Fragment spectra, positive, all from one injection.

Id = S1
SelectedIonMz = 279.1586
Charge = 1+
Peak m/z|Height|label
261.226|0.02|
236.235|0.02|
149.023|1.00|C8H5O3+
123.117|0.03|
109.101|0.04|
95.085|0.03|
ID: Tentatively Dibutyl phthalate, CCCCOC(=O)c1ccccc1C(=O)OCCCC or a related isomer (C16H22O4, [M+H]+). Likely class: Benzene and substituted derivatives. Retention 6.2 min.
Structure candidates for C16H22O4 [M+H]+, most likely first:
  Dibutyl phthalate, CCCCOC(=O)c1ccccc1C(=O)OCCCC (52%)
  Diisobutyl phthalate, CC(C)COC(=O)c1ccccc1C(=O)OCC(C)C (7%)
  MEHP, CCCCC(CC)COC(=O)c1ccccc1C(=O)O (5%)
  something else (36%)

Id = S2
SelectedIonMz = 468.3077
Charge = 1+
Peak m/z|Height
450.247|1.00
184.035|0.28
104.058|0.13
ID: Composition C22H47NO7P+; not identified further. A better scan would help confirm this. Much of the strong signal is not assigned to this ion. Retention 6.3 min.

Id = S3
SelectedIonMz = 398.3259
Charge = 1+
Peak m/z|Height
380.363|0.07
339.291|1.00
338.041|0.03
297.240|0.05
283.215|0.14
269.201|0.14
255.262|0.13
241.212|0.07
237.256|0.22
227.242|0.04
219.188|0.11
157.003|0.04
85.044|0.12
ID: Best ion formula, uncertain: C23H44NO4+. A better scan would help confirm this. Retention 6.4 min.

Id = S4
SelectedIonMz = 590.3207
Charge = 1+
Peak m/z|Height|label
590.322|0.06|C30H50NNaO7P+ (precursor)
531.248|0.81|C27H41NaO7P+
407.256|0.53|
385.274|0.41|C25H37O3+
146.982|1.00|C2H5NaO4P+
104.107|0.03|
ID: Likely the lipid LPC 22:6 (C30H50NO7P, [M+Na]+). Retention 6.4 min.

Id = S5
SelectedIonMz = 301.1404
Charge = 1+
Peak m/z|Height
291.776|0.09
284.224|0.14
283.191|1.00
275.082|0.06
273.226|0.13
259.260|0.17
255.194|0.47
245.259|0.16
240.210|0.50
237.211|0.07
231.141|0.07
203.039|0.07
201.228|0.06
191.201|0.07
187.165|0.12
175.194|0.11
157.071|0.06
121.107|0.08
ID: Composition C16H22NaO4+; not identified further. This ion alone may not settle the call. Much of the strong signal is not assigned to this ion. Retention 6.5 min.

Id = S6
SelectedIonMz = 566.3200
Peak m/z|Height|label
566.322|0.24|C28H50NNaO7P+ (precursor)
507.248|1.00|C25H41NaO7P+
383.256|0.23|
361.274|0.12|C23H37O3+
146.982|0.47|C2H5NaO4P+
104.107|0.03|
ID: Likely the lipid LPC 20:4 (C28H50NO7P, [M+Na]+). Retention 6.6 min.

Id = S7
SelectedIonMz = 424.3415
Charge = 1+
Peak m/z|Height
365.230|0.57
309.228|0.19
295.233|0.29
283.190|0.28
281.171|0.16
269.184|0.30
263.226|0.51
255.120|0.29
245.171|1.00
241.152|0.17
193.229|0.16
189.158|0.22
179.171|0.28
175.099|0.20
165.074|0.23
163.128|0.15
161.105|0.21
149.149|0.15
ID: Best ion formula, uncertain: C25H46NO4+. Retention 6.7 min.

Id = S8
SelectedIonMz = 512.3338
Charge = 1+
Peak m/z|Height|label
512.335|0.52|C24H51NO8P+ (precursor)
494.324|0.12|C24H49NO7P+
329.268|0.03|
258.110|0.05|C8H21NO6P+
184.073|1.00|C5H15NO4P+
125.000|0.02|
104.107|0.82|C5H14NO+
ID: Tentatively the lipid LPC 16:0;O (C24H50NO8P, [M+H]+). Retention 6.7 min.

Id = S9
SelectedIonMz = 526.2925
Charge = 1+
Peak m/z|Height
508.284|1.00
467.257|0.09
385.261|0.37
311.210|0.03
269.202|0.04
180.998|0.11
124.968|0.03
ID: Best ion formula, uncertain: C30H36N7O2+. A better scan would help confirm this. Retention 6.8 min.

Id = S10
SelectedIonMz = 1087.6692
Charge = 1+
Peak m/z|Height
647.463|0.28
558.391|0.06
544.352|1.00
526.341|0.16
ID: Composition C56H101N2O14P2+; not identified further. A better scan would help confirm this. Much of the strong signal is not assigned to this ion. Retention 6.8 min.

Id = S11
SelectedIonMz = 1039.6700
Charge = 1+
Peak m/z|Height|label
521.342|0.08|
520.340|0.96|
502.329|0.18|
337.274|0.02|
258.110|0.03|
184.073|1.00|C5H15NO4P+
125.000|0.03|
104.107|0.55|C5H14NO+
ID: Best ion formula, uncertain: C52H101N2O14P2+. Likely class: Glycerophospholipids. Retention 6.9 min.

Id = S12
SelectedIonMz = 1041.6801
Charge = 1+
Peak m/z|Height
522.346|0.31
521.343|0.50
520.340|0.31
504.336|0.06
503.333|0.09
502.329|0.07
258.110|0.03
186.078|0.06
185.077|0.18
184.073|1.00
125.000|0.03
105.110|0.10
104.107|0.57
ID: Best ion formula, uncertain: C52H101N2O14P2+. What was isolated is the M+2 isotope of that ion. Retention 6.9 min.

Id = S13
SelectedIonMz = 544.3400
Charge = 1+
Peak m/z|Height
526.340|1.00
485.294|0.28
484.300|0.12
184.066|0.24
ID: Composition C28H51NO7P+; not identified further. A better scan would help confirm this. Much of the strong signal is not assigned to this ion. Retention 7.0 min.

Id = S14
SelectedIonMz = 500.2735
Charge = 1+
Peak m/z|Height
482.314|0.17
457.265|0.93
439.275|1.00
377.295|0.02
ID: Composition C23H44NNaO7P+; not identified further. A better scan would help confirm this. Much of the strong signal is not assigned to this ion. Retention 7.1 min.

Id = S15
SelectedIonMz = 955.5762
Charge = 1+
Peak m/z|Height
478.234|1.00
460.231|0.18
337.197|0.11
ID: Tentatively the lipid LPE 18:2 (C23H44NO7P, [2M+H]+). This ion alone may not settle the call. Retention 7.1 min.

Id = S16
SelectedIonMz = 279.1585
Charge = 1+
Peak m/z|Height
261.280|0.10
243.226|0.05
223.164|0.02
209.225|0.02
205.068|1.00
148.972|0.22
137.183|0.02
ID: Composition C16H23O4+; not identified further. A better scan would help confirm this. Much of the strong signal is not assigned to this ion. Retention 7.2 min.

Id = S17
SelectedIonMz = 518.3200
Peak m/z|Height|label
518.322|0.34|C24H50NNaO7P+ (precursor)
459.248|1.00|C21H41NaO7P+
335.256|0.02|
313.274|0.39|C19H37O3+
146.982|0.61|C2H5NaO4P+
ID: Tentatively the lipid LPC 16:0 (C24H50NO7P, [M+Na]+). Retention 7.3 min.

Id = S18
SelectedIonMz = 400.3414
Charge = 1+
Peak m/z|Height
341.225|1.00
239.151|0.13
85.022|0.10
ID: Composition C23H46NO4+; not identified further. A better scan would help confirm this. Much of the strong signal is not assigned to this ion. Retention 7.3 min.

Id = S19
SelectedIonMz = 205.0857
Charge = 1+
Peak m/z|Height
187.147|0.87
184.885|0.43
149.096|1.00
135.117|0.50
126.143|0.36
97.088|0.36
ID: Best ion formula, uncertain: C12H13O3+. A better scan would help confirm this. Retention 7.3 min.

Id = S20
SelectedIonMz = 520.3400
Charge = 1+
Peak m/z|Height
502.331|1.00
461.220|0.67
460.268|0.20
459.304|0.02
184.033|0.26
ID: Best ion formula, uncertain: C26H51NO7P+. A better scan would help confirm this. Much of the strong signal is not assigned to this ion. Retention 7.3 min.

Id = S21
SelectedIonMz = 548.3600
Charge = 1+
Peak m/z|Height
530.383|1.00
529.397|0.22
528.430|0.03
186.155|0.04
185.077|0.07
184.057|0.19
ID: Best ion formula, uncertain: C28H53NO7P+. What was isolated is the M+2 isotope of that ion. Retention 7.4 min.

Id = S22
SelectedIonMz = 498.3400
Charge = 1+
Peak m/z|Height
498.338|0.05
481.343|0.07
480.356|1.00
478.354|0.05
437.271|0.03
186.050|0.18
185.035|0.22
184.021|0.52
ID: Best ion formula, uncertain: C27H48NO7+. A better scan would help confirm this. Much of the strong signal is not assigned to this ion. Retention 7.5 min.

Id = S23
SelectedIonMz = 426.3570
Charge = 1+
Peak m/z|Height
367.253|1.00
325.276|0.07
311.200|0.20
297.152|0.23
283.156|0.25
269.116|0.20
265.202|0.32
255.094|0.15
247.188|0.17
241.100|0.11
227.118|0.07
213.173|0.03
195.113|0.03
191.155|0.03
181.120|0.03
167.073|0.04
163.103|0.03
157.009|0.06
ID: Best ion formula, uncertain: C25H48NO4+. A better scan would help confirm this. Much of the strong signal is not assigned to this ion. Retention 7.5 min.

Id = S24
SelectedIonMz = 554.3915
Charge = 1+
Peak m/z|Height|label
545.377|0.15|
498.051|0.12|
496.340|0.83|C24H51NO7P+
474.702|0.14|
401.348|0.13|
304.293|0.12|
184.073|1.00|C5H15NO4P+
104.107|0.60|C5H14NO+
ID: Best ion formula, uncertain: C26H57N3O7P+. Retention 7.5 min.

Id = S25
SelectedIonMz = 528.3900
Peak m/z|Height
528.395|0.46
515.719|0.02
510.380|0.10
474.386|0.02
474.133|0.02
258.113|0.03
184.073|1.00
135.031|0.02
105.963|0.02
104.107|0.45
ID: Losses from the precursor: H2O to 510.380. Low-mass fragments fit 104.107 C5H14NO+. Retention 7.8 min.

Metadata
Organism or sample type: Homo sapiens
Acquired on: LTQ Velos ETD
Clinical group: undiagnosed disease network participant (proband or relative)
Material: blood plasma
Method: LC-MS/MS lipidomics positive mode
Study: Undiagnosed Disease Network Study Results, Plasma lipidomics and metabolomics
